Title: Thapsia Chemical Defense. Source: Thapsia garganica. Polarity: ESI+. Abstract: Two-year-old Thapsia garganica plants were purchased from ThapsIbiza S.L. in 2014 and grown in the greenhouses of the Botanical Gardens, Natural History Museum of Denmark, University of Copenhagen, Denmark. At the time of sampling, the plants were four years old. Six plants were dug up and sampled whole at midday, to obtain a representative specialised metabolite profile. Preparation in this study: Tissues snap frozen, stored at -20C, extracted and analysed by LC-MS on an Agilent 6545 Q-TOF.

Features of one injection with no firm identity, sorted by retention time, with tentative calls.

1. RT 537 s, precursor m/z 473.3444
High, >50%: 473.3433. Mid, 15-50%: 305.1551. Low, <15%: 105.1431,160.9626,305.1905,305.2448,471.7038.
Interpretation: [M+Na]+ of C24H50O7; a weak lead is Hexaethylene glycol monododecyl ether, CCCCCCCCCCCCOCCOCCOCCOCCOCCOCCO or something close to it. Class: Organooxygen compounds. Confidence 0.52.
Peak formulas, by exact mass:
- m/z 473.3433 C24H50NaO7+ (precursor)
- m/z 305.1551 C12H26NaO7+ (loss of C12H24)
Chance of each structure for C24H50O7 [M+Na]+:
- Hexaethylene glycol monododecyl ether, CCCCCCCCCCCCOCCOCCOCCOCCOCCOCCO (52%)
- something else (48%)

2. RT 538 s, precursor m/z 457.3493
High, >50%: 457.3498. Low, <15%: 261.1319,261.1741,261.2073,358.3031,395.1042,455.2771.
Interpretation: Tentative composition C24H50NaO6+. A better scan would help confirm this.

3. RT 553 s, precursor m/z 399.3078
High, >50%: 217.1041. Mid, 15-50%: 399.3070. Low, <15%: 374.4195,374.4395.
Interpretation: Tentative composition C21H44NaO5+. Class: Organooxygen compounds. Confidence 0.86.
Peak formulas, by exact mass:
- m/z 399.3070 C21H44NaO5+ (precursor)
- m/z 217.1041 C8H18NaO5+ (loss of C13H26)
Chance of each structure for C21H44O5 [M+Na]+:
- 2-[2-[2-(2-tridecoxyethoxy)ethoxy]ethoxy]ethanol, CCCCCCCCCCCCCOCCOCCOCCOCCO (38%)
- 2-[2-[2-(2-tridecan-5-yloxyethoxy)ethoxy]ethoxy]ethanol, CCCCCCCCC(CCCC)OCCOCCOCCOCCO (4%)
- something else (58%)

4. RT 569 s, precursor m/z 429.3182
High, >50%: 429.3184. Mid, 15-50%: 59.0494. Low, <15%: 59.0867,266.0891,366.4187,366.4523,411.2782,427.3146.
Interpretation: Tentative composition C22H46NaO6+. A better scan would help confirm this. Confidence 0.79.
Peak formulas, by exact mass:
- m/z 59.0494 C3H7O+

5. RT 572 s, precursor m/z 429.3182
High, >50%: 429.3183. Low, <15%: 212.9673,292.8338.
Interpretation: Tentative composition C22H46NaO6+. A better scan would help confirm this.

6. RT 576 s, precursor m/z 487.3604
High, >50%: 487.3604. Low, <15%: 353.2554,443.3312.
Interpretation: Tentative composition C25H52NaO7+. A better scan would help confirm this. Confidence 0.69.
Peak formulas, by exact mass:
- m/z 487.3604 C25H52NaO7+ (precursor)
- m/z 443.3312 C23H48NaO6+ (loss of C2H4O)
Chance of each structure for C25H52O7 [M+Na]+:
- CCCCCCCCCCCCCOCCOCCOCCOCCOCCOCCO (14%)
- CC(C)CCCCCCCCCCOCCOCCOCCOCCOCCOCCO (3%)
- something else (83%)

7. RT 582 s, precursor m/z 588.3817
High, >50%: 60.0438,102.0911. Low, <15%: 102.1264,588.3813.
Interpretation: Small ions: 102.0911 C5H12NO+, 60.0438 C2H6NO+. No formula scored well. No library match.

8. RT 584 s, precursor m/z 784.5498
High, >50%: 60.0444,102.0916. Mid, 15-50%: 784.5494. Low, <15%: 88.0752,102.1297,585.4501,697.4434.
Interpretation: Tentative composition C43H79NO9P+.
Peak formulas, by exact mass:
- m/z 784.5494 C43H79NO9P+ (precursor)
- m/z 697.4434 C38H66O9P+ (loss of C5H13N)
- m/z 585.4501 C37H61O5+ (loss of C6H18NO4P)
- m/z 102.0916 C5H12NO+
- m/z 88.0752 C4H10NO+
- m/z 60.0444 C2H6NO+
